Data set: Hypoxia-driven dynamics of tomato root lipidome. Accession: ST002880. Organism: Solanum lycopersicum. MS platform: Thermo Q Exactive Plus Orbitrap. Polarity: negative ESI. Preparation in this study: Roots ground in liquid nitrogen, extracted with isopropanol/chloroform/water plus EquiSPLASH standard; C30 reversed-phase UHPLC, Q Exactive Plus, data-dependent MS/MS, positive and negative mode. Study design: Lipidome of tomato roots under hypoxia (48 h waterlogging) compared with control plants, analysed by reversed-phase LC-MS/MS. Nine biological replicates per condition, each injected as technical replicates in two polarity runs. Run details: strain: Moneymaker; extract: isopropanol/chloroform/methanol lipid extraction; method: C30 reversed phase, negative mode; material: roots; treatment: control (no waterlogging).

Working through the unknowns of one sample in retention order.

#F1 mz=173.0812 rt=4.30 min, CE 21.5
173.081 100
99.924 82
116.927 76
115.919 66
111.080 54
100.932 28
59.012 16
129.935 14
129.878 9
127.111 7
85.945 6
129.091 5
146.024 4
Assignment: Likely inorganic or metal-containing ion. This scan alone may not settle the call.

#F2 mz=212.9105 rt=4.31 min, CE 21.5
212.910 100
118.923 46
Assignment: Likely inorganic or metal-containing ion.

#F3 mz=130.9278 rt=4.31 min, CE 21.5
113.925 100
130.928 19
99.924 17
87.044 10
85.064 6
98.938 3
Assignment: Likely inorganic or metal-containing ion.

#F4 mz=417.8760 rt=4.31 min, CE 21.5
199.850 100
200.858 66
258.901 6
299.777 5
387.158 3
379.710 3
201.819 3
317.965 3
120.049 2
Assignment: Likely inorganic or metal-containing ion.

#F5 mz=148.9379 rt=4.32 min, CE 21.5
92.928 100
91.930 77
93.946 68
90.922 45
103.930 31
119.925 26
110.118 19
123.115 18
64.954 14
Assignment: Likely inorganic or metal-containing ion. The spectrum may be mixed.

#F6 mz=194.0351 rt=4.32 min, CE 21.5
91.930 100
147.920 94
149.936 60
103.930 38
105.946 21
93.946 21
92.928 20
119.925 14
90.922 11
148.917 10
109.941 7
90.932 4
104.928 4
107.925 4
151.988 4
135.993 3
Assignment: Likely inorganic or metal-containing ion. The spectrum may be mixed.

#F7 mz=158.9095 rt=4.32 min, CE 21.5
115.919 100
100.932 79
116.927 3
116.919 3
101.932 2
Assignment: Likely inorganic or metal-containing ion. The spectrum may be mixed.

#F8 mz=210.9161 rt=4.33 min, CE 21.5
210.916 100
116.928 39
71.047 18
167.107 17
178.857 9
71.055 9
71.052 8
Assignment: Likely inorganic or metal-containing ion. This scan alone may not settle the call.

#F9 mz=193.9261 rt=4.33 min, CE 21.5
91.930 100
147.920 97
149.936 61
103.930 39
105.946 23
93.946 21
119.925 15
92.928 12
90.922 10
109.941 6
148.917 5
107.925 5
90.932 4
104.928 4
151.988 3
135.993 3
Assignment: Likely inorganic or metal-containing ion.

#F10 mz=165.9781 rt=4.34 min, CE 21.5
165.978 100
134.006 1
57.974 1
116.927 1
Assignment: Likely inorganic or metal-containing ion. This scan alone may not settle the call.

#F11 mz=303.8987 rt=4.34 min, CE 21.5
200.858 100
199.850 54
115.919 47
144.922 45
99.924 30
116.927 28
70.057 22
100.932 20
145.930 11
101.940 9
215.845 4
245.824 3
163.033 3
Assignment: Likely inorganic or metal-containing ion.

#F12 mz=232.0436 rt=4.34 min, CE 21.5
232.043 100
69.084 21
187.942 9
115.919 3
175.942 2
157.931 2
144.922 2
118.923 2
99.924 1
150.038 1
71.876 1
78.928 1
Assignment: Likely inorganic or metal-containing ion.

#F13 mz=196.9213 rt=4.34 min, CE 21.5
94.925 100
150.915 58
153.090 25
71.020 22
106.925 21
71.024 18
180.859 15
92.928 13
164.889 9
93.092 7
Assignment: Likely inorganic or metal-containing ion.

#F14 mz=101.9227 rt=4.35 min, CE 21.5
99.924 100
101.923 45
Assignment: Likely inorganic or metal-containing ion. This scan alone may not settle the call. The spectrum may be mixed.

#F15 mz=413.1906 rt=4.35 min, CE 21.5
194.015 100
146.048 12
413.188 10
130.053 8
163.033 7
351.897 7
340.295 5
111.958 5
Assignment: Likely formula C23H30N2O3S ([M-H]-, ion C23H29N2O3S-).
Chance of each structure for C23H30N2O3S [M-H]-: 0.15 Cc1ccc2nc(S(=O)(=O)Cc3cc(C(C)(C)C)c(O)c(C(C)(C)C)c3)[nH]c2c1 (in silico); 0.85 something else
Annotated peaks: 146.048: C8H6N2O-•; 163.033: C8H7N2S-; 194.015: C8H6N2O2S-•; 413.188: C23H29N2O3S- precursor

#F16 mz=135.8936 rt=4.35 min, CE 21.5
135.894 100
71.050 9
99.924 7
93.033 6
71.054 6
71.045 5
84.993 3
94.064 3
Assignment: Likely inorganic or metal-containing ion. This scan alone may not settle the call.

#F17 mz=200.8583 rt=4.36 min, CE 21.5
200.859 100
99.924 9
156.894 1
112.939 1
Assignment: Likely inorganic or metal-containing ion.

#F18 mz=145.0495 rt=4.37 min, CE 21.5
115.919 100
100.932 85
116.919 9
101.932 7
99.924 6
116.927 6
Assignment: Likely inorganic or metal-containing ion. The spectrum may be mixed.

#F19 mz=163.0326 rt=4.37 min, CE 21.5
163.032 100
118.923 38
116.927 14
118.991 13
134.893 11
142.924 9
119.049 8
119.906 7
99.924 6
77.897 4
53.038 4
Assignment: Likely inorganic or metal-containing ion.

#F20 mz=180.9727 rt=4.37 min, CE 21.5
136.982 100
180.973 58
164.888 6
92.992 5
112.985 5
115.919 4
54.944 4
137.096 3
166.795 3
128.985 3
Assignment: Likely inorganic or metal-containing ion.

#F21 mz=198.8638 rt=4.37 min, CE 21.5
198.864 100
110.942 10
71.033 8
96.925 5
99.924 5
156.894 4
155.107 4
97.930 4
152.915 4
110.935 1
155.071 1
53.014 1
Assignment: Likely inorganic or metal-containing ion.

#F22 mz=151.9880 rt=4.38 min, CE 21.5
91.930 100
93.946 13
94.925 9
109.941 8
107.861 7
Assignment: Likely inorganic or metal-containing ion. This scan alone may not settle the call.

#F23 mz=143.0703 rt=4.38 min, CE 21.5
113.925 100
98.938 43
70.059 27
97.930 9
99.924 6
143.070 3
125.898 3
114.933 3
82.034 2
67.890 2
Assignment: Likely inorganic or metal-containing ion. The spectrum may be mixed.

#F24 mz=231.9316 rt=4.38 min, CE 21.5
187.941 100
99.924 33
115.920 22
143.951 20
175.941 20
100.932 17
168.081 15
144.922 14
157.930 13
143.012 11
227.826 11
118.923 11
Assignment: Likely inorganic or metal-containing ion. The spectrum may be mixed.

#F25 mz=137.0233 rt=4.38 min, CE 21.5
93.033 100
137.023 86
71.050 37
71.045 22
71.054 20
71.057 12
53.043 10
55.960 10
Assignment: Likely inorganic or metal-containing ion. This scan alone may not settle the call. The spectrum may be mixed.
